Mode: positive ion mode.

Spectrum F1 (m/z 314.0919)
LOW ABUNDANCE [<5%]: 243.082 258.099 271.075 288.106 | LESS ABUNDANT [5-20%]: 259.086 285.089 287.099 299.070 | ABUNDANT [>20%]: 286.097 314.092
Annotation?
Best ion formula, uncertain: C19H12N3O2+. Retention 2.9 min.
Candidates for C19H11N3O2 [M+H]+, with the chance of each: hyrtimomine A, Oc1ccc2nc3oc4ccc5[nH]cc6cc[nH]c(c-3c2c1)c4c65 10%; Amphimedine, Cn1cc2c(cc1=O)-c1nc3ccccc3c3ccnc(c13)C2=O 3%; other 87%
Annotated peaks: 259.086 C17H11N2O+ (C2HNO lost); 285.089 C18H11N3O+•; 286.097 C18H12N3O+ (CO lost); 314.092 C19H12N3O2+ (precursor)

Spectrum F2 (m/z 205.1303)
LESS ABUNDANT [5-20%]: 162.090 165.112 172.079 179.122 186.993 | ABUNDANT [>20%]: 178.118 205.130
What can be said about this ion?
The ion is C10H18N2NaO+. A better scan would help confirm this. Retention 2.9 min.

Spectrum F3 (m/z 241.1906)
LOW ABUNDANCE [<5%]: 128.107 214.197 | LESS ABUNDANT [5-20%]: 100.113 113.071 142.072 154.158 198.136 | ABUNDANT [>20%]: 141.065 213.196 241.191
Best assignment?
Likely formula C13H24N2O2 ([M+H]+, ion C13H25N2O2+). Retention 3.0 min.
Candidates for C13H24N2O2 [M+H]+, with the chance of each: 1-methyl-3,6-bis(2-methylpropyl)piperazine-2,5-dione, CC(C)CC1NC(=O)C(CC(C)C)N(C)C1=O 18%; CCC(C)C1C(=O)NC(CC(C)C)C(=O)N1C 6%; other 76%
Annotated peaks: 100.113 C6H14N+; 113.071 C5H9N2O+; 128.107 C7H14NO+; 141.065 C6H9N2O2+; 154.158 C10H20N+ (C3H5NO2 lost); 213.196 C12H25N2O+ (CO lost); 241.191 C13H25N2O2+ (precursor)

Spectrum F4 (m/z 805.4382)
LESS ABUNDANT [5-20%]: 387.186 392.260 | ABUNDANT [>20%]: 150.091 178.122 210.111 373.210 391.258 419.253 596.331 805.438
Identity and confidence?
[M+H]+ of C44H60N4O10; a weak lead is Apratyramide, CCC(C)C(OC(=O)C(Cc1ccc(OC)cc1)N(C)C)C(=O)NC(C(=O)N(C)C(Cc1ccc(O)cc1)C(=O)N(C)C(Cc1ccc(O)cc1)C(=O)OC)C(C)C or something close to it. Likely class: Peptidomimetics. Retention 3.2 min.
Candidates for C44H60N4O10 [M+H]+, with the chance of each: Apratyramide, CCC(C)C(OC(=O)C(Cc1ccc(OC)cc1)N(C)C)C(=O)NC(C(=O)N(C)C(Cc1ccc(O)cc1)C(=O)N(C)C(Cc1ccc(O)cc1)C(=O)OC)C(C)C 59%; other 41%
Annotated peaks: 150.091 C9H12NO+; 178.122 C11H16NO+; 210.111 C11H16NO3+; 373.210 C21H29N2O4+; 391.258 C22H35N2O4+; 419.253 C23H35N2O5+; 596.331 C33H46N3O7+; 805.438 C44H61N4O10+ (precursor)

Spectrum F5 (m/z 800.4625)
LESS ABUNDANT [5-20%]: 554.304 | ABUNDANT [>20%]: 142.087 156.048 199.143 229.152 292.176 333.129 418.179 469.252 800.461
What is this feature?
Best ion formula, uncertain: C42H66N5O8S+. Retention 4.1 min.
Annotated peaks: 156.048 C7H10NOS+; 199.143 C10H19N2O2+; 554.304 C31H44N3O4S+

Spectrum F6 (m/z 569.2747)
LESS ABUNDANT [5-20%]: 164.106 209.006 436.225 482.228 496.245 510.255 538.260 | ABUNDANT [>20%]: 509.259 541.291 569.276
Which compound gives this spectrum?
Best ion formula, uncertain: C33H37N4O5+. A better scan would help confirm this. Retention 4.1 min.

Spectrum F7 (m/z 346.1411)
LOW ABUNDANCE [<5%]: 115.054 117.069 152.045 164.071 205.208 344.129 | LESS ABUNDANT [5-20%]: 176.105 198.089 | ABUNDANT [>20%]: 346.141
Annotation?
Likely formula C20H21NO3 ([M+Na]+, ion C20H21NNaO3+). This ion alone may not settle the call. Retention 3.8 min.
Annotated peaks: 115.054 C9H7+; 117.069 C9H9+; 164.071 C9H10NO2+; 198.089 C11H13NNaO+; 346.141 C20H21NNaO3+ (precursor)

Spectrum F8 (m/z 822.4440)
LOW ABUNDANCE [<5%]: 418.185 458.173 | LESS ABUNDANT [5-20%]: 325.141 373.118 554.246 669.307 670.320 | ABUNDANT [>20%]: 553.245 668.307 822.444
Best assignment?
Likely formula C42H65N5O8S ([M+Na]+, ion C42H65N5NaO8S+). A better scan would help confirm this. Retention 4.0 min.
Annotated peaks: 669.307 C35H47N3O8S+•; 670.320 C32H49N5NaO7S+; 822.444 C42H65N5NaO8S+ (precursor)

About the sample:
Sample origin: Alcyonacea (coral)
Acquired on: maXis 4G
Preparation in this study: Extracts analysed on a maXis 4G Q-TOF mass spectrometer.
Method: maXis 4G, LC-MS/MS
Material: coral extract
Study: SIO coral
Repository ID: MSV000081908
